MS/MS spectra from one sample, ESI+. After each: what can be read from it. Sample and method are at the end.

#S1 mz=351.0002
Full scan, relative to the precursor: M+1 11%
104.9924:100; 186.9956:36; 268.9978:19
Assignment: Reads as salt cluster ion (C8H12O8Na5+). Retention time: 17.7 min. CE 20.

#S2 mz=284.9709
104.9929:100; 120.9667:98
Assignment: Reads as inorganic or metal-containing ion. Retention time: 17.8 min. CE 20.

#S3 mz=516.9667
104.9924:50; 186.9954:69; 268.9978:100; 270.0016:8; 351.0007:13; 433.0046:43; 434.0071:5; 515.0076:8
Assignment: Reads as salt cluster ion (C9H16O14PNa6+). The spectrum may be mixed. Retention time: 18.0 min. CE 20.

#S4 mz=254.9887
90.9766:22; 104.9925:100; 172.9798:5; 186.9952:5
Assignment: Reads as salt cluster ion (C5H7O6Na4+). Retention time: 17.7 min. CE 20.

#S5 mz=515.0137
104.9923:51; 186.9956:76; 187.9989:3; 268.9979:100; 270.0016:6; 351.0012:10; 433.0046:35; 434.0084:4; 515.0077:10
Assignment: Reads as salt cluster ion (C12H18O12Na7+). This scan alone may not settle the call. Retention time: 17.7 min. CE 20.

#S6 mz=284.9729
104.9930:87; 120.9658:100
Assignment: Reads as inorganic or metal-containing ion. Retention time: 17.8 min. CE 20.

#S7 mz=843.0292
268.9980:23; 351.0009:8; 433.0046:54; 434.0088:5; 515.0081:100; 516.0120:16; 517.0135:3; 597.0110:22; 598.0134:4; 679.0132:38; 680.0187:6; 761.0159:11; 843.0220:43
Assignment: Reads as salt cluster ion (C20H30O20Na11+). Retention time: 17.7 min. CE 20.

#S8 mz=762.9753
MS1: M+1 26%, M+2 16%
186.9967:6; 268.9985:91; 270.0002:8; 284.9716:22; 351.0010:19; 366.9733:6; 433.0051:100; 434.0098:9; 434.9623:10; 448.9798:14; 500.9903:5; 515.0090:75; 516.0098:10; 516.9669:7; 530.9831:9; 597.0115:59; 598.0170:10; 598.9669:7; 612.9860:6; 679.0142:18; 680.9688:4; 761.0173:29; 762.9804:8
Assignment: Reads as salt cluster ion (C15H25O20PNa9+). Retention time: 18.0 min. CE 20.

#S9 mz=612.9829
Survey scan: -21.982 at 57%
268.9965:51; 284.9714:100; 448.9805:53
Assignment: Reads as inorganic or metal-containing ion. Retention time: 17.9 min. CE 20.

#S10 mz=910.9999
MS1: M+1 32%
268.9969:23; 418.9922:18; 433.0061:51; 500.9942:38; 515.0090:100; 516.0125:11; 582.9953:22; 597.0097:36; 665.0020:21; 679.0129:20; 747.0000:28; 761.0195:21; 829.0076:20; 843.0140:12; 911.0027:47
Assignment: Reads as salt cluster ion (C20H31O22ClNa11+). This scan alone may not settle the call. Retention time: 17.7 min. CE 20.

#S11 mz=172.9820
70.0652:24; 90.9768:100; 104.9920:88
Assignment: Reads as salt cluster ion (C3H4O4Na3+). This scan alone may not settle the call. Retention time: 17.7 min. CE 20.

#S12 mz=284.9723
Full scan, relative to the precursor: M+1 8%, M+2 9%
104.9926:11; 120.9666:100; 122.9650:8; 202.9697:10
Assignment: Reads as inorganic or metal-containing ion. Retention time: 18.0 min. CE 20.

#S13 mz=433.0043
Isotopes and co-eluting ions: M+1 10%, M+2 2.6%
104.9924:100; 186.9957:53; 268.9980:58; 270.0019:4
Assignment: Reads as salt cluster ion (C10H15O10Na6+). Retention time: 17.6 min. CE 20.

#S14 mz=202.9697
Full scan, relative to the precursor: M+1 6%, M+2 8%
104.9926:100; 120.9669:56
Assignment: Reads as salt cluster ion (C2H6O6PNa2+). Retention time: 17.9 min. CE 20.

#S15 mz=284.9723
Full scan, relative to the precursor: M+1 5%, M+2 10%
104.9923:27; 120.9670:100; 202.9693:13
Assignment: Reads as inorganic or metal-containing ion. Retention time: 17.9 min. CE 20.

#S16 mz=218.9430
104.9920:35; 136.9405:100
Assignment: Reads as salt cluster ion (C2H6O6PNaK+). This scan alone may not settle the call. Retention time: 18.0 min. CE 20.

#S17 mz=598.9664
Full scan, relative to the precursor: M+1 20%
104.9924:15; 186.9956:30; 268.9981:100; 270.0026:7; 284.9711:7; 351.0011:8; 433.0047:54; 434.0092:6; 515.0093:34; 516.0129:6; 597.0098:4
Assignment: Reads as salt cluster ion (C11H19O16PNa7+). Retention time: 18.0 min. CE 20.

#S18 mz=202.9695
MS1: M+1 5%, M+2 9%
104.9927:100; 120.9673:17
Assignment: Reads as salt cluster ion (C4H6O4Na2K+). Retention time: 17.9 min. CE 20.

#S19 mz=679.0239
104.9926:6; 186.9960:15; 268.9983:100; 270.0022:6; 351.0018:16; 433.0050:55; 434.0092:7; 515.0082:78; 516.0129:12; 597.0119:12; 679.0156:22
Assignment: Reads as salt cluster ion (C16H24O16Na9+). Retention time: 17.7 min. CE 20.

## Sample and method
Species: Homo sapiens
Acquired on: Bruker Impact II QqTOF
Study design: Serum metabolomics of adults with NAFLD-related cirrhosis, grouped as compensated or decompensated at baseline. The study asks whether serum metabolic signatures support gut microbial signatures of hepatic decompensation.
Clinical group: compensated NAFLD-related cirrhosis
Material: serum
Method: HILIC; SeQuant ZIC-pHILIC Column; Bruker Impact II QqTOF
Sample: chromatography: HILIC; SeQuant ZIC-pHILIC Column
Data set: Cirrhosis-related metabolomics study
Repository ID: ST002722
